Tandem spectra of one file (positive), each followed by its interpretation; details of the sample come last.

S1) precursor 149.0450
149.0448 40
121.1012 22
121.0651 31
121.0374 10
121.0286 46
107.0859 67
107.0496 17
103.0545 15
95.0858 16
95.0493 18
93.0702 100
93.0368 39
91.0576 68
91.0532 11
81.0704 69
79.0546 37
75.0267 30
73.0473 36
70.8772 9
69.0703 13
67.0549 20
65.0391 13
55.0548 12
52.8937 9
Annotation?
Tentative composition C5H9O5+. This scan alone may not settle the call. Much of the strong signal is not assigned to this ion. tR 3.9 min.

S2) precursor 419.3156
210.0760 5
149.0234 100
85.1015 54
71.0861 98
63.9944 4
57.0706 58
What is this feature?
Likely formula C26H42O4 ([M+H]+, ion C26H43O4+). tR 3.9 min.
Chance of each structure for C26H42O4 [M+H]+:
0.30 Diisononyl phthalate, CC(C)CCCCCCOC(=O)c1ccccc1C(=O)OCCCCCCC(C)C
0.05 Bis(3,5,5-trimethylhexyl) phthalate, CC(CCOC(=O)c1ccccc1C(=O)OCCC(C)CC(C)(C)C)CC(C)(C)C
0.03 bis(2,4-dimethylheptyl) benzene-1,2-dicarboxylate, CCCC(C)CC(C)COC(=O)c1ccccc1C(=O)OCC(C)CC(C)CCC
0.62 other
Annotated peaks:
57.0706 C4H9+
71.0861 C5H11+
85.1015 C6H13+
149.0234 C8H5O3+

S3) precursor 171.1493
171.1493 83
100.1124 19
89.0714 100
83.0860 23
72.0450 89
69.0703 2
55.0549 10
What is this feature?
Likely formula C9H18N2O ([M+H]+, ion C9H19N2O+). tR 3.9 min.
Chance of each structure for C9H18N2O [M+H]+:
0.28 3-Cyclohexyl-1,1-dimethylurea, CN(C)C(=O)NC1CCCCC1
0.72 other
Annotated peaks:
55.0549 C4H7+
72.0450 C3H6NO+ (loss of C6H13N)
83.0860 C6H11+ (loss of C3H8N2O)
89.0714 C3H9N2O+ (loss of C6H10)
100.1124 C6H14N+ (loss of C3H5NO)
171.1493 C9H19N2O+ (precursor)

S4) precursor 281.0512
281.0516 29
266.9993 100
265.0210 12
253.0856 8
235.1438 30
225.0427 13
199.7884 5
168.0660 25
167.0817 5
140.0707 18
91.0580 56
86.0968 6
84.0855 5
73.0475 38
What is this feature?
Likely siloxane background ion. tR 3.9 min.

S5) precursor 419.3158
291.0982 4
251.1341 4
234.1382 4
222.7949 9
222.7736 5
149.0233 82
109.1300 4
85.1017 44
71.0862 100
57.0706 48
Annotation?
Likely formula C26H42O4 ([M+H]+, ion C26H43O4+). tR 4.0 min.
Chance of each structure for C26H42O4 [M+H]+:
0.30 Diisononyl phthalate, CC(C)CCCCCCOC(=O)c1ccccc1C(=O)OCCCCCCC(C)C
0.05 Bis(3,5,5-trimethylhexyl) phthalate, CC(CCOC(=O)c1ccccc1C(=O)OCCC(C)CC(C)(C)C)CC(C)(C)C
0.03 bis(2,4-dimethylheptyl) benzene-1,2-dicarboxylate, CCCC(C)CC(C)COC(=O)c1ccccc1C(=O)OCC(C)CC(C)CCC
0.62 other
Annotated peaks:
57.0706 C4H9+
71.0862 C5H11+
85.1017 C6H13+
149.0233 C8H5O3+

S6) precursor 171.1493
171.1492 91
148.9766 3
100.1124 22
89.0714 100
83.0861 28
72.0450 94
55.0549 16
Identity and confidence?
Likely formula C9H18N2O ([M+H]+, ion C9H19N2O+). tR 4.0 min.
Chance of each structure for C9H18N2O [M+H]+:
0.28 3-Cyclohexyl-1,1-dimethylurea, CN(C)C(=O)NC1CCCCC1
0.72 other
Annotated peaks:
55.0549 C4H7+
72.0450 C3H6NO+ (loss of C6H13N)
83.0861 C6H11+ (loss of C3H8N2O)
89.0714 C3H9N2O+ (loss of C6H10)
100.1124 C6H14N+ (loss of C3H5NO)
171.1492 C9H19N2O+ (precursor)

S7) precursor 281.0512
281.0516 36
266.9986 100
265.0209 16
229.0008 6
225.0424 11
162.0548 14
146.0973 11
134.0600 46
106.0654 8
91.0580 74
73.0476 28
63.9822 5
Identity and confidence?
Likely siloxane background ion. tR 4.0 min.

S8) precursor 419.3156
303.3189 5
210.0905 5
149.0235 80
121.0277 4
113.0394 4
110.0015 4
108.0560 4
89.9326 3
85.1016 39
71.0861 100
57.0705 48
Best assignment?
Likely formula C26H42O4 ([M+H]+, ion C26H43O4+). tR 4.1 min.
Chance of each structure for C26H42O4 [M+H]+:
0.30 Diisononyl phthalate, CC(C)CCCCCCOC(=O)c1ccccc1C(=O)OCCCCCCC(C)C
0.05 Bis(3,5,5-trimethylhexyl) phthalate, CC(CCOC(=O)c1ccccc1C(=O)OCCC(C)CC(C)(C)C)CC(C)(C)C
0.03 bis(2,4-dimethylheptyl) benzene-1,2-dicarboxylate, CCCC(C)CC(C)COC(=O)c1ccccc1C(=O)OCC(C)CC(C)CCC
0.62 other
Annotated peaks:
57.0705 C4H9+
71.0861 C5H11+
85.1016 C6H13+
121.0277 C7H5O2+
149.0235 C8H5O3+

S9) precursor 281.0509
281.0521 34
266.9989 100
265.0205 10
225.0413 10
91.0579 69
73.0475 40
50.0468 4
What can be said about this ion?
Likely siloxane background ion. tR 4.1 min.

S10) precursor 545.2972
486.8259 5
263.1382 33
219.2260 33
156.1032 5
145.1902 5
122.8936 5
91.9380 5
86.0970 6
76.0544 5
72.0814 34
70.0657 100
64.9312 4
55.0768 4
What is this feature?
Tentative composition C28H41N4O7+. Another ion of the same compound would help confirm this. tR 4.1 min.
Annotated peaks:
70.0657 C4H8N+
72.0814 C4H10N+
86.0970 C5H12N+
156.1032 C8H14NO2+

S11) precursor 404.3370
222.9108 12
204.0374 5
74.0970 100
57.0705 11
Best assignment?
Tentative composition C22H46NO5+. This scan alone may not settle the call. tR 4.2 min.
Annotated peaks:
57.0705 C4H9+
74.0970 C4H12N+

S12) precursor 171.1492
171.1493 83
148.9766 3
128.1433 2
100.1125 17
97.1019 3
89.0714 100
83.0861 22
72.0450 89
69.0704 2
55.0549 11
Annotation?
Likely formula C9H18N2O ([M+H]+, ion C9H19N2O+). tR 4.2 min.
Chance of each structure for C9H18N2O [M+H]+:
0.28 3-Cyclohexyl-1,1-dimethylurea, CN(C)C(=O)NC1CCCCC1
0.72 other
Annotated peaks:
55.0549 C4H7+
72.0450 C3H6NO+ (loss of C6H13N)
83.0861 C6H11+ (loss of C3H8N2O)
89.0714 C3H9N2O+ (loss of C6H10)
100.1125 C6H14N+ (loss of C3H5NO)
171.1493 C9H19N2O+ (precursor)

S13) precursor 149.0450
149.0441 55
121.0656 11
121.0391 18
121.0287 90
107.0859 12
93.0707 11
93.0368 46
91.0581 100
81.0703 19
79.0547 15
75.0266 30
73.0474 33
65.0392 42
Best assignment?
Low-mass fragments fit 79.0547 C6H7+. tR 4.2 min.

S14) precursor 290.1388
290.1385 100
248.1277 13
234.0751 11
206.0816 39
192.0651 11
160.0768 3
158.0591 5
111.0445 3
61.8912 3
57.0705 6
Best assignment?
Likely formula C16H19NO4 ([M+H]+, ion C16H20NO4+). tR 4.2 min.
Annotated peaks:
57.0705 C4H9+
111.0445 C6H7O2+
160.0768 C10H10NO+
192.0651 C10H10NO3+ (loss of C6H10O)
206.0816 C11H12NO3+ (loss of C5H8O)
248.1277 C14H18NO3+ (loss of C2H2O)
290.1385 C16H20NO4+ (precursor)

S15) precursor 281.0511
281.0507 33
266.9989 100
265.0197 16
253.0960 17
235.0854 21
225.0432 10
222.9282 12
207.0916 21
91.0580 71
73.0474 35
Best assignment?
Likely siloxane background ion. tR 4.2 min.

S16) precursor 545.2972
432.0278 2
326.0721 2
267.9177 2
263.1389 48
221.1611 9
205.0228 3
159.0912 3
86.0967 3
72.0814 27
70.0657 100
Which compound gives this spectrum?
Tentative composition C28H41N4O7+. tR 4.2 min.
Annotated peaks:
70.0657 C4H8N+
72.0814 C4H10N+
221.1611 C8H21N4O3+
263.1389 C14H19N2O3+

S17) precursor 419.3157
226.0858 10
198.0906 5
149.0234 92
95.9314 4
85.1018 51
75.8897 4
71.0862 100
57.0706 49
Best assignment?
Likely formula C26H42O4 ([M+H]+, ion C26H43O4+). Likely class: Benzene and substituted derivatives. tR 4.3 min.
Chance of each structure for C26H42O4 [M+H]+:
0.30 Diisononyl phthalate, CC(C)CCCCCCOC(=O)c1ccccc1C(=O)OCCCCCCC(C)C
0.05 Bis(3,5,5-trimethylhexyl) phthalate, CC(CCOC(=O)c1ccccc1C(=O)OCCC(C)CC(C)(C)C)CC(C)(C)C
0.03 bis(2,4-dimethylheptyl) benzene-1,2-dicarboxylate, CCCC(C)CC(C)COC(=O)c1ccccc1C(=O)OCC(C)CC(C)CCC
0.62 other
Annotated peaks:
57.0706 C4H9+
71.0862 C5H11+
85.1018 C6H13+
149.0234 C8H5O3+

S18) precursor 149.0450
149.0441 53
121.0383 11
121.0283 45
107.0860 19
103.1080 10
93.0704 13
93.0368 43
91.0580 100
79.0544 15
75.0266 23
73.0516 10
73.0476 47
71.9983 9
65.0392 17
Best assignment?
Low-mass fragments fit 79.0544 C6H7+. tR 4.3 min.

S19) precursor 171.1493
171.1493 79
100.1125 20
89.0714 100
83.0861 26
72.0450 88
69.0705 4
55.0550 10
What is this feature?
Likely formula C9H18N2O ([M+H]+, ion C9H19N2O+). tR 4.3 min.
Chance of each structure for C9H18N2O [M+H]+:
0.28 3-Cyclohexyl-1,1-dimethylurea, CN(C)C(=O)NC1CCCCC1
0.72 other
Annotated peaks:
55.0550 C4H7+
72.0450 C3H6NO+ (loss of C6H13N)
83.0861 C6H11+ (loss of C3H8N2O)
89.0714 C3H9N2O+ (loss of C6H10)
100.1125 C6H14N+ (loss of C3H5NO)
171.1493 C9H19N2O+ (precursor)

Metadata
The study covers: Botrytis cinerea, Bacillus subtilis
MS platform: Q Exactive HF
Run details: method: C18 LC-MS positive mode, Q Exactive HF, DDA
Study: Botrytis-Bacillus - Interaction
Tags: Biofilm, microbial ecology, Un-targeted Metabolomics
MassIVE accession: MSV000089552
